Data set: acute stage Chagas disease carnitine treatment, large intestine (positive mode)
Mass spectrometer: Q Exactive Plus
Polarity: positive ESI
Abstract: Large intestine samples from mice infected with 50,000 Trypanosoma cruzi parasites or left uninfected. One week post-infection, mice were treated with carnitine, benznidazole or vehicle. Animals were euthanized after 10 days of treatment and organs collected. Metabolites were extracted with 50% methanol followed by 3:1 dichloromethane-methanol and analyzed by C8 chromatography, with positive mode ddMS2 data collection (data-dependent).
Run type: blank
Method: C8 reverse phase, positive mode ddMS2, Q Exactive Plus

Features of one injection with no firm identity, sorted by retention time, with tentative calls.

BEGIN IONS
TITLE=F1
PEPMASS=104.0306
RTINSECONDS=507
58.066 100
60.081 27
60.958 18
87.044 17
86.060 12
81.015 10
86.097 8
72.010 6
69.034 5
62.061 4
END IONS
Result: Not annotated.

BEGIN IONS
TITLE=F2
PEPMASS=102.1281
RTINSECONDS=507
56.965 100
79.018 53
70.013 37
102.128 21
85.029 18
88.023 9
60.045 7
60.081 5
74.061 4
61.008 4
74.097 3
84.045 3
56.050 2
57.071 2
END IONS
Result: Unassigned.

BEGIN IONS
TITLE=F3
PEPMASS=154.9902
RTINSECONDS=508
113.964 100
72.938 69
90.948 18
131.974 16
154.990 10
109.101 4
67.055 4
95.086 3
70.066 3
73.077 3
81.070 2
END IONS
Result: Reads as inorganic or metal-containing ion. Confidence 0.80.

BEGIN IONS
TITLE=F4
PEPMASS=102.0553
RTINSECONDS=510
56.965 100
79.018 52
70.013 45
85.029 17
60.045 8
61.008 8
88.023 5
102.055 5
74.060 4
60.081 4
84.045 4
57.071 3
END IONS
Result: Tentative composition C4H8NO2+. Much of the strong signal is not assigned to this ion.

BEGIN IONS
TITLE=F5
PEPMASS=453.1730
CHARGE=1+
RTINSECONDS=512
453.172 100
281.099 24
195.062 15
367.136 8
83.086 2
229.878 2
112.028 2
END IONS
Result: [M+Na]+ of C20H30O10; best candidate, uncertain: CC1CC(=O)OC(C)CC(=O)OC(C)CC(=O)OC(C)CC(=O)OC(C)CC(=O)O1. Confidence 0.50.
Structure candidates for C20H30O10 [M+Na]+, most likely first: CC1CC(=O)OC(C)CC(=O)OC(C)CC(=O)OC(C)CC(=O)OC(C)CC(=O)O1 50% | CCC1OC(=O)C(CC)OC(=O)C(CC)OC(=O)C(CC)OC(=O)C(CC)OC1=O 4% | none of these 46%
Annotated peaks: 83.086 C6H11+ | 195.062 C8H12NaO4+ | 281.099 C12H18NaO6+ loss of C8H12O4 | 367.136 C16H24NaO8+ loss of C4H6O2 | 453.172 precursor

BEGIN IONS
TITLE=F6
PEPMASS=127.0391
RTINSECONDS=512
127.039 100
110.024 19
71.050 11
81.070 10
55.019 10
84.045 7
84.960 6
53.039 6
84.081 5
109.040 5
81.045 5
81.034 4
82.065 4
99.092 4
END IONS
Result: Losses from the precursor: CH2O2 to 81.034, C2H2O3 to 53.039. Low-mass fragments fit 81.045 C4H5N2+, 81.034 C5H5O+, 71.050 C4H7O+.

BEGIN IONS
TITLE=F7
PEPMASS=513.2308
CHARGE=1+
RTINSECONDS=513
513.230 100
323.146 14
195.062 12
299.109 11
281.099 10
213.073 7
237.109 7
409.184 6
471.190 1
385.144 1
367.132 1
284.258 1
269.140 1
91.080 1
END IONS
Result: No annotation.

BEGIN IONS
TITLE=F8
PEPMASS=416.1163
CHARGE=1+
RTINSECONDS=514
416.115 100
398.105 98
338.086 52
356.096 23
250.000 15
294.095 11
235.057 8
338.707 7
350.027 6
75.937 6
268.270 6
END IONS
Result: Ion C15H23NNaO11+, likely [M+Na]+ of C15H23NO11; structure open.

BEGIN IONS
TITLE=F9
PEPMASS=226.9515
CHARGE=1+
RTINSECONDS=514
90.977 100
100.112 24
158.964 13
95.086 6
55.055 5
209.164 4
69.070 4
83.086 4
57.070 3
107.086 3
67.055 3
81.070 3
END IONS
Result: Reads as salt cluster ion (C3H3O6Na4+). Confidence 0.97.

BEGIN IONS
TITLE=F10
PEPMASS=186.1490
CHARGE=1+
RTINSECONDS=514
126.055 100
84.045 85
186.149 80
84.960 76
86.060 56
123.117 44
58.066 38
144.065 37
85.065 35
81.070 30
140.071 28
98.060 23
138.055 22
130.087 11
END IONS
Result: Ion C10H20NO2+, likely [M+H]+ of C10H19NO2; structure open. Confidence 0.82.
Structure candidates for C10H19NO2 [M+H]+, most likely first: 4-hydroxy-2,2,6,6-tetramethylpiperidine-1-carbaldehyde, CC1(C)CC(O)CC(C)(C)N1C=O 9% | CC(C)=CCCC(C)C(N)C(=O)O (in silico) 4% | none of these 87%
Annotated peaks: 58.066 C3H8N+ loss of C7H12O2 | 81.070 C6H9+ loss of C4H11NO2 | 84.045 C4H6NO+ loss of C6H14O | 85.065 C5H9O+ loss of C5H11NO | 86.060 C4H8NO+ loss of C6H12O | 98.060 C5H8NO+ loss of C5H12O | 123.117 C9H15+ loss of CH5NO2 | 130.087 C6H12NO2+ loss of C4H8 | 186.149 precursor

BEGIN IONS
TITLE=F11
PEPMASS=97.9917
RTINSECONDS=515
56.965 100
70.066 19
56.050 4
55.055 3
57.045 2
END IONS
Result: Reads as inorganic or metal-containing ion. Confidence 0.80.

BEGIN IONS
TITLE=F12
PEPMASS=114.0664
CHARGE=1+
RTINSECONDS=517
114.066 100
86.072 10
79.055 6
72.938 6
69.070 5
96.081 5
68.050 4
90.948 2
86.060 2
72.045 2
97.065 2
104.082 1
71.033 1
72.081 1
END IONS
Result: Ion C4H8N3O+, likely [M+H]+ of C4H7N3O; structure open.

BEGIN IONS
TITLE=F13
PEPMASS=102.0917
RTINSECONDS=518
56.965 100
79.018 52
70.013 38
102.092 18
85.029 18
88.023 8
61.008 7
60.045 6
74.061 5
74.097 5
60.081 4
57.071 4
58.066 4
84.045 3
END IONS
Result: Low-mass fragments fit 60.045 C2H6NO+.

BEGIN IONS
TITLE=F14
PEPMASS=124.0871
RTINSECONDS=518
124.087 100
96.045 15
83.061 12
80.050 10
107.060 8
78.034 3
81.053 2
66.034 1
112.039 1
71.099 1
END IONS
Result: The ion is C6H10N3+. Confidence 1.00.
Annotated peaks: 66.034 C4H4N+ loss of C2H6N2 | 78.034 C5H4N+ loss of CH6N2 | 80.050 C5H6N+ loss of CH4N2 | 83.061 C4H7N2+ loss of C2H3N | 107.060 C6H7N2+ loss of NH3 | 124.087 precursor

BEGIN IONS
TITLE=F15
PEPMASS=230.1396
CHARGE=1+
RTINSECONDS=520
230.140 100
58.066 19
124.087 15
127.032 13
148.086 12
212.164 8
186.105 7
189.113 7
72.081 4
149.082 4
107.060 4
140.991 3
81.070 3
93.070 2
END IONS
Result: Tentative composition C12H16N5+. The call may need more than this one scan. Confidence 0.83.
Annotated peaks: 58.066 C3H8N+ loss of C9H8N4 | 72.081 C4H10N+ loss of C8H6N4 | 81.070 C6H9+ loss of C6H7N5 | 93.070 C7H9+ loss of C5H7N5 | 107.060 C6H7N2+ loss of C6H9N3 | 124.087 C6H10N3+ loss of C6H6N2 | 148.086 C8H10N3+ loss of C4H6N2 | 149.082 C7H9N4+ loss of C5H7N | 189.113 C10H13N4+ loss of C2H3N | 230.140 precursor

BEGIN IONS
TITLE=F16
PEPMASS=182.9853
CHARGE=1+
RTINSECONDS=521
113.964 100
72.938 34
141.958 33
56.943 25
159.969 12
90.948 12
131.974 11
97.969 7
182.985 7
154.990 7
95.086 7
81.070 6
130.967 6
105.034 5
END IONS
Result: Reads as inorganic or metal-containing ion. Confidence 0.80.

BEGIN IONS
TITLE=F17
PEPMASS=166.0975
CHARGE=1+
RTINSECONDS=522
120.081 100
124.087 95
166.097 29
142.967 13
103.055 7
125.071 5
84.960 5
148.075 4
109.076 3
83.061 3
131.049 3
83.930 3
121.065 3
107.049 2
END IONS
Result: Ion C8H12N3O+, likely [M+H]+ of C8H11N3O; structure open.

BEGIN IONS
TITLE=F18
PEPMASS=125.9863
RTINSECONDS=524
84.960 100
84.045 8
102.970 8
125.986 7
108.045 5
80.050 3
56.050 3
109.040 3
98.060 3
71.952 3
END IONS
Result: Reads as calcium adduct ion (CaC3H4NO2+). Confidence 0.65.

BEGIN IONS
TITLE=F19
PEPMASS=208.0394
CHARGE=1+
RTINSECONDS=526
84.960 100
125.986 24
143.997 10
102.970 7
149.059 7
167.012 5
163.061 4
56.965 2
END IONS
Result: Reads as inorganic or metal-containing ion. Confidence 0.80.

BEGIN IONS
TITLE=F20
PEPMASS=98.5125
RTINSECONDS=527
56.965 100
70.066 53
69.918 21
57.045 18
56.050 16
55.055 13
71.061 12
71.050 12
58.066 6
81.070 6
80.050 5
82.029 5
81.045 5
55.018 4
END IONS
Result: Not annotated.

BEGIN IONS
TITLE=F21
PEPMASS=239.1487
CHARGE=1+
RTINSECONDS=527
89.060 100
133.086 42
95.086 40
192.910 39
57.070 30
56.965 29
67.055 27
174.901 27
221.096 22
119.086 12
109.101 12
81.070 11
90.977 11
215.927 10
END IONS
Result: Ion C10H23O6+, likely [M+H]+ of C10H22O6; structure open. Confidence 0.82.
Structure candidates for C10H22O6 [M+H]+, most likely first: pentaethylene glycol, OCCOCCOCCOCCOCCO 24% | none of these 76%
Annotated peaks: 57.070 C4H9+ loss of C6H14O6 | 67.055 C5H7+ loss of C5H16O6 | 81.070 C6H9+ loss of C4H14O6 | 89.060 C4H9O2+ loss of C6H14O4 | 95.086 C7H11+ loss of C3H12O6 | 109.101 C8H13+ loss of C2H10O6 | 119.086 C9H11+ loss of CH12O6 | 133.086 C6H13O3+ loss of C4H10O3

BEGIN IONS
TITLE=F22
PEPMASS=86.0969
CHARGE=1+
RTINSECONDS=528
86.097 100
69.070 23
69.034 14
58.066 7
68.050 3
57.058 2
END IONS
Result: Losses from the precursor: NH3 to 69.070, C2H4 to 58.066.

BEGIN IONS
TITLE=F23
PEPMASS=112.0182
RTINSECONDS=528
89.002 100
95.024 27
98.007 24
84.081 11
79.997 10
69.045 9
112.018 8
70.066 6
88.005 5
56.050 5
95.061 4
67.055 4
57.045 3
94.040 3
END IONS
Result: No confident match or formula.

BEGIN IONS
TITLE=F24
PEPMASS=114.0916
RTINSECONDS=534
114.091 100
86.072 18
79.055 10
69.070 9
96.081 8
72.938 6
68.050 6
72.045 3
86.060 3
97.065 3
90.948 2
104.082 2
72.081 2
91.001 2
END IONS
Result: [M+H]+ of C6H11NO; best candidate, uncertain: Caprolactam, OC1=NCCCCC1. Confidence 0.68.
Structure candidates, most likely first: Caprolactam, OC1=NCCCCC1 as [M+H]+ 68% | Aminocaproic acid, NCCCCCC(=O)O as [M+H-H2O]+ 4% | none of these 28%
Annotated peaks: 68.050 C4H6N+ loss of C2H6O | 69.070 C5H9+ loss of CH3NO | 72.045 C3H6NO+ loss of C3H6 | 72.081 C4H10N+ loss of C2H2O | 79.055 C6H7+ loss of H2O + NH3 | 86.060 C4H8NO+ loss of C2H4 | 96.081 C6H10N+ loss of H2O | 97.065 C6H9O+ loss of NH3 | 114.091 precursor

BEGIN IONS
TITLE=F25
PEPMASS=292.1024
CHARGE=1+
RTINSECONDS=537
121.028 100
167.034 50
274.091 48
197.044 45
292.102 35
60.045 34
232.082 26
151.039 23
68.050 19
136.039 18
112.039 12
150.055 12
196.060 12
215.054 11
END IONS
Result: [M+H-H2O]+ of C11H19NO9; best candidate, uncertain: N-acetylneuraminate, CC(=O)NC1C(O)CC(O)(C(=O)O)OC1C(O)C(O)CO. Class: Organooxygen compounds. Confidence 0.51.
Structure candidates, most likely first: N-acetylneuraminate, CC(=O)NC1C(O)CC(O)(C(=O)O)OC1C(O)C(O)CO as [M+H-H2O]+ 51% | 5-N-Acetyl-2-deoxy-2,3-didehydro-neuraminic acid, CC(=O)NC1C(O)C=C(C(=O)O)OC1C(O)C(O)CO as [M+H]+ 15% | CC(=O)NC1C(O)CC2(O)OC1C(C(O)CO)OC2=O as [M+H]+ 5% | CC(=O)NC1C2CC(O)(OC1C(O)C(O)CO)C(=O)O2 as [M+H]+ 5% | CC(=O)NC(C(O)C(O)CO)C1OC(O)(C(=O)O)CC1O as [M+H-H2O]+ 5% | none of these 19%
Annotated peaks: 60.045 C2H6NO+ | 68.050 C4H6N+ | 112.039 C5H6NO2+ loss of C6H12O6 | 121.028 C7H5O2+ loss of C4H13NO6 | 136.039 C7H6NO2+ loss of C4H12O6 | 150.055 C8H8NO2+ loss of C3H10O6 | 151.039 C8H7O3+ loss of C3H11NO5 | 167.034 C8H7O4+ loss of C3H11NO4 | 196.060 C9H10NO4+ loss of C2H8O4 | 197.044 C9H9O5+ loss of C2H9NO3 | 215.054 C9H11O6+ loss of C2H7NO2 | 232.082 C9H14NO6+ loss of C2H4O2 | 292.102 precursor

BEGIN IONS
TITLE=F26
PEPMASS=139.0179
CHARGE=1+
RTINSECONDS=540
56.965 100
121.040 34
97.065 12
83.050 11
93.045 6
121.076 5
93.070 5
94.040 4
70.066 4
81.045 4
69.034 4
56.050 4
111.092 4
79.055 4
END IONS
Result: No annotation.

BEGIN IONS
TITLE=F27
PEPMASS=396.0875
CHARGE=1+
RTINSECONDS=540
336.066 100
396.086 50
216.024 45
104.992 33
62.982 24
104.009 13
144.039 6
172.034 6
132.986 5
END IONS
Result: Losses from the precursor: C2H4O2 to 336.066, C6H12O6 to 216.024.

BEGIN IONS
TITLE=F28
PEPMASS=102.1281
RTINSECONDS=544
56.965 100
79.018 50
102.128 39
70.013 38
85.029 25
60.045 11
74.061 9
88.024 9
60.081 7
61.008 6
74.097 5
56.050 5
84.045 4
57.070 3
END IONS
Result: Low-mass fragments fit 74.097 C4H12N+.

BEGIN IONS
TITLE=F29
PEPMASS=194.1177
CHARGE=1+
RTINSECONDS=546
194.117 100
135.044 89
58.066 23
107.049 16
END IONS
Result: [M]+ of C11H16NO2; best candidate, uncertain: (4-carboxyphenyl)methyl-trimethylazanium, C[N+](C)(C)Cc1ccc(C(=O)O)cc1. Confidence 0.58.
Structure candidates for C11H16NO2 [M]+, most likely first: (4-carboxyphenyl)methyl-trimethylazanium, C[N+](C)(C)Cc1ccc(C(=O)O)cc1 58% | (3-carboxyphenyl)methyl-trimethylazanium, C[N+](C)(C)Cc1cccc(C(=O)O)c1 6% | none of these 36%
Annotated peaks: 58.066 C3H8N+ loss of C8H8O2 | 107.049 C7H7O+ loss of C4H9NO | 135.044 C8H7O2+ loss of C3H9N | 194.117 precursor
